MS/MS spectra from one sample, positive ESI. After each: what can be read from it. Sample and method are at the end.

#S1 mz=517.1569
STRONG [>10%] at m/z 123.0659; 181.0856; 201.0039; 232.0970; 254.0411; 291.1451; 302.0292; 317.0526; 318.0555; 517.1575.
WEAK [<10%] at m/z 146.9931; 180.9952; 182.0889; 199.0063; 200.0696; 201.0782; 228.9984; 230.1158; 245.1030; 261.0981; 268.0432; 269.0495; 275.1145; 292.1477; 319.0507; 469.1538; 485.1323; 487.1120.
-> Best ion formula, uncertain: C24H29N4O5S2+. (p = 0.77). tR 456 s.
Peaks: 517.1575: C24H29N4O5S2+ (precursor); 487.1120: C22H23N4O5S2+ loss of C2H6; 469.1538: C23H25N4O5S+ loss of CH4S; 317.0526: C14H13N4OS2+; 302.0292: C15H12NO2S2+; 254.0411: C10H12N3OS2+; 232.0970: C13H14NO3+; 201.0039: C8H9O2S2+; 181.0856: C10H13O3+; 180.9952: C8H5O3S+

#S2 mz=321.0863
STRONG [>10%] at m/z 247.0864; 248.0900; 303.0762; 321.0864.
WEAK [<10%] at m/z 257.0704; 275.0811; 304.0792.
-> Likely formula C18H12N2O4 ([M+H]+, ion C18H13N2O4+). (p = 0.73). tR 456 s.
Peaks: 321.0864: C18H13N2O4+ (precursor); 303.0762: C18H11N2O3+ loss of H2O; 275.0811: C17H11N2O2+ loss of CH2O2; 257.0704: C17H9N2O+ loss of CH2O2 + H2O; 247.0864: C16H11N2O+ loss of C2H2O3

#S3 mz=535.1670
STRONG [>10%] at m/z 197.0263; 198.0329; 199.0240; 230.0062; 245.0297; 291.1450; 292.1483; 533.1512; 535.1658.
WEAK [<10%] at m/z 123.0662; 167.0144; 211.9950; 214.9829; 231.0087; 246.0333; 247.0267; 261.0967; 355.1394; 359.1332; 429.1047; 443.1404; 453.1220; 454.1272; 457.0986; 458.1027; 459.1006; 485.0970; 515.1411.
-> Best ion formula, uncertain: C24H31N4O6S2+. Another ion of the same compound would help confirm this. (p = 0.75). tR 456 s.
Peaks: 535.1658: C24H31N4O6S2+ (precursor); 457.0986: C21H21N4O4S2+ loss of C3H10O2; 429.1047: C20H21N4O3S2+; 214.9829: C8H7O3S2+; 197.0263: C9H9O3S+; 123.0662: C5H7N4+

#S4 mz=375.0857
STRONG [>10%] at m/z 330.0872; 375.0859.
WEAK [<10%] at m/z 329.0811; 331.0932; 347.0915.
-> Likely formula C22H14O6 ([M+H]+, ion C22H15O6+). (p = 0.77). tR 456 s.
Peaks: 375.0859: C22H15O6+ (precursor); 347.0915: C21H15O5+ loss of CO; 330.0872: C21H14O4+•; 329.0811: C21H13O4+ loss of CH2O2
Structure candidates for C22H14O6 [M+H]+, most likely first: 0.33 Isodiospyrin, Cc1cc2c(c(O)c1-c1c(C)cc(O)c3c1C(=O)C=CC3=O)C(=O)C=CC2=O; 0.04 O=COc1ccc2c(c1)C(=O)CC21c2ccc(O)cc2Oc2cc(O)ccc21; 0.04 COc1cccc2c1C(=O)C=C(C1=CC(=O)c3c(OC)cccc3C1=O)C2=O; 0.59 none of these

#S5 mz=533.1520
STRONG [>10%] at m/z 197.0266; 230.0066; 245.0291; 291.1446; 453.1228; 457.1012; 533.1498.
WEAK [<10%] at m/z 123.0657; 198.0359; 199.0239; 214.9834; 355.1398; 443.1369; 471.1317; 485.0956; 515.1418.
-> Tentative formulas, best first: C19H33O15S+ (100% of fragment height). Precursor loses H2O to 515.1418. tR 459 s.

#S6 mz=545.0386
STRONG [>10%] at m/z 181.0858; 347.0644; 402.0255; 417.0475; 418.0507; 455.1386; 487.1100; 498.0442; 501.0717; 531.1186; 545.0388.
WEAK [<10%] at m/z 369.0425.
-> Tentative formulas, best first: C21H21O13S2+ (77% of fragment height). tR 468 s.

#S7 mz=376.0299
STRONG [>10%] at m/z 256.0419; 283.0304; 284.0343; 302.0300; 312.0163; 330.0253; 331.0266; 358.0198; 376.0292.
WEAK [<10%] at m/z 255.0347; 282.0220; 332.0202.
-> Likely formula C17H13NO5S2 ([M+H]+, ion C17H14NO5S2+). (p = 0.72). tR 471 s.
Peaks: 376.0292: C17H14NO5S2+ (precursor); 358.0198: C17H12NO4S2+ loss of H2O; 330.0253: C16H12NO3S2+ loss of CH2O2; 302.0300: C15H12NO2S2+ loss of C2H2O3; 282.0220: C15H8NO3S+ loss of C2H6O2S; 256.0419: C14H10NO2S+

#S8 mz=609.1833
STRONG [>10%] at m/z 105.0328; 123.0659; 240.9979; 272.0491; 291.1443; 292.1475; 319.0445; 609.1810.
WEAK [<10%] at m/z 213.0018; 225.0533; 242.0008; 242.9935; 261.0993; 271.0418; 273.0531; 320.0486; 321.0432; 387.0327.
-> Best ion formula, uncertain: C30H33N4O6S2+. (p = 0.66). tR 473 s.
Peaks: 609.1810: C30H33N4O6S2+ (precursor); 240.9979: C10H9O3S2+; 105.0328: C7H5O+

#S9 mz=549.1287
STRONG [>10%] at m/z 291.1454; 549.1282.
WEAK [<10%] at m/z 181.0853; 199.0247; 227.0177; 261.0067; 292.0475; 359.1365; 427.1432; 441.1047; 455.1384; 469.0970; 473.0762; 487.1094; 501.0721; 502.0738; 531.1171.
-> Tentative formulas, best first: C28H25N2O8S+ (100% of fragment height). Precursor loses H2O to 531.1171. tR 474 s.

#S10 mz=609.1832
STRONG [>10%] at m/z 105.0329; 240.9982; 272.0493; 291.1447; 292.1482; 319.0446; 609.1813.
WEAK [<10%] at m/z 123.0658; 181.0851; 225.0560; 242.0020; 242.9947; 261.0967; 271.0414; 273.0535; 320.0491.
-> Best ion formula, uncertain: C30H33N4O6S2+. (p = 0.66). tR 474 s.
Peaks: 609.1813: C30H33N4O6S2+ (precursor); 240.9982: C10H9O3S2+; 105.0329: C7H5O+

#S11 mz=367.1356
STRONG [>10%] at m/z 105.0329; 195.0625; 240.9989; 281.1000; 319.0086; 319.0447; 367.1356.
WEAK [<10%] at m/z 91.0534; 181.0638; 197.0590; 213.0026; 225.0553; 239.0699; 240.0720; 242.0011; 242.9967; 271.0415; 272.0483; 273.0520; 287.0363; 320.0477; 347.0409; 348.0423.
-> The ion is C16H24NaO8+. tR 475 s.

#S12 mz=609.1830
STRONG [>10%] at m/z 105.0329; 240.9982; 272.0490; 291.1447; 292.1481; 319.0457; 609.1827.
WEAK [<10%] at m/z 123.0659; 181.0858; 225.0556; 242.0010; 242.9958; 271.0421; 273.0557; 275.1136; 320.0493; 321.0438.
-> Best ion formula, uncertain: C30H33N4O6S2+. (p = 0.66). tR 475 s.
Peaks: 609.1827: C30H33N4O6S2+ (precursor); 240.9982: C10H9O3S2+; 105.0329: C7H5O+

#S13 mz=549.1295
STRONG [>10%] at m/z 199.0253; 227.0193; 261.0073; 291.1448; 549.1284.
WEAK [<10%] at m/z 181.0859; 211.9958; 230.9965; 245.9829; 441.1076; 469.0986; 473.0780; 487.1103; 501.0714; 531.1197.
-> Tentative formulas, best first: C28H25N2O8S+ (100% of fragment height). Precursor loses H2O to 531.1197. tR 477 s.

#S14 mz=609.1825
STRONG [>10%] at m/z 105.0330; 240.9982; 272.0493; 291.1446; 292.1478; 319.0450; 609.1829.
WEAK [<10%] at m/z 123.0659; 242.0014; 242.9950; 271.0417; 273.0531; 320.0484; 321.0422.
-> Best ion formula, uncertain: C30H33N4O6S2+. (p = 0.66). tR 482 s.
Peaks: 609.1829: C30H33N4O6S2+ (precursor); 240.9982: C10H9O3S2+; 105.0330: C7H5O+

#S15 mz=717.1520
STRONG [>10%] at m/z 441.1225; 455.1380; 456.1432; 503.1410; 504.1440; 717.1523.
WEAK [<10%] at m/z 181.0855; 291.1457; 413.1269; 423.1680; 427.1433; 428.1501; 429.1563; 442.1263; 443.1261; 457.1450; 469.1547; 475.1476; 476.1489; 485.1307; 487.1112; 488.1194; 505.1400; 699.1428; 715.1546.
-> Tentative formulas, best first: C29H34ClN2O17+ (97% of fragment height). tR 483 s.

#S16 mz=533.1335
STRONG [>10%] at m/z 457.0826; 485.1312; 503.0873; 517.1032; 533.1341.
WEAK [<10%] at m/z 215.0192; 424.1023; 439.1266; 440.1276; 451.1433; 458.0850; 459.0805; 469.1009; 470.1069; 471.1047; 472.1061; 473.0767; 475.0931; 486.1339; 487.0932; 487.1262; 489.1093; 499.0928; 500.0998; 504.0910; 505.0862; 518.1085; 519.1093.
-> Tentative formulas, best first: C31H21N2O7+ (90% of fragment height). Precursor loses CH4S to 485.1312. tR 486 s.

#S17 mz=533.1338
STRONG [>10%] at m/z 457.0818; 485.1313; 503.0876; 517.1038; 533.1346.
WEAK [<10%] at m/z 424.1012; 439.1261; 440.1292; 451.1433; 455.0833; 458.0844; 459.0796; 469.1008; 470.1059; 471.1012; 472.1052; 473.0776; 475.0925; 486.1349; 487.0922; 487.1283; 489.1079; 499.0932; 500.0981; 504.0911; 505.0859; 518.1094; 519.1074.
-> Tentative formulas, best first: C31H21N2O7+ (86% of fragment height). Precursor loses CH4S to 485.1313. tR 487 s.

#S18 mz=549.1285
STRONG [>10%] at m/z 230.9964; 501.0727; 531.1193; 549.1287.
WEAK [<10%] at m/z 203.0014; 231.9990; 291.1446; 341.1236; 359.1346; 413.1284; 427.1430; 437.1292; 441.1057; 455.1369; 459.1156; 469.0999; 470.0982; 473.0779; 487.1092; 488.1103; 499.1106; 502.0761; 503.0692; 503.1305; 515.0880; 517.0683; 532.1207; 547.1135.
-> Tentative formulas, best first: C22H31O12P2+ (100% of fragment height). The first would be C22H30O12P2 as [M+H]+. Under C22H31O12P2+: main product ions: 531.1193 C22H29O11P2+, 515.0880 C21H25O11P2+, 501.0727 C20H23O11P2+, 499.1106 C18H29O12P2+, 473.0779 C19H23O10P2+, 469.0999 C17H27O11P2+, 441.1057 C16H27O10P2+, 437.1292 C21H27O6P2+, 427.1430 C20H29O6P2+, 413.1284 C19H27O6P2+, 341.1236 C16H21O8+, 291.1446 C13H23O7+. Precursor loses H2O to 531.1193. tR 488 s.

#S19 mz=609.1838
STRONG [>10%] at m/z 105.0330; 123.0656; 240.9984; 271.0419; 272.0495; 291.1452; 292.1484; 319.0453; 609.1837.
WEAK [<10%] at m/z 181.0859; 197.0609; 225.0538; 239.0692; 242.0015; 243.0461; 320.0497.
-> Best ion formula, uncertain: C30H33N4O6S2+. (p = 0.66). tR 488 s.
Peaks: 609.1837: C30H33N4O6S2+ (precursor); 240.9984: C10H9O3S2+; 181.0859: C10H13O3+; 105.0330: C7H5O+

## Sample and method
Sample origin: Burkholderia cenocepacia
Instrument: impact II
Extract: ethyl acetate
Method: positive mode, impact II
Medium: M9 minimal medium
Genotype: wild type
Strain: J2315
Project: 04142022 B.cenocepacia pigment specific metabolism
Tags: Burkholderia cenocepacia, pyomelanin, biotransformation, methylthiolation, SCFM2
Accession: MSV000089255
